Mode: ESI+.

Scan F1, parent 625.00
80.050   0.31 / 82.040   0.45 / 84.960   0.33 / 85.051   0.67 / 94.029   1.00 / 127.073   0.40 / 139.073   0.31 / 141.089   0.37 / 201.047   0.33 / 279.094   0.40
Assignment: Reads as inorganic or metal-containing ion. A better scan would help confirm this. Observed at 43 s.

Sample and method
Source given for the study: cover crops
This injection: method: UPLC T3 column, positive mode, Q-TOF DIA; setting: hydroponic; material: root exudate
Dataset: CoverCrop RootExudates LCMS/MS DIA
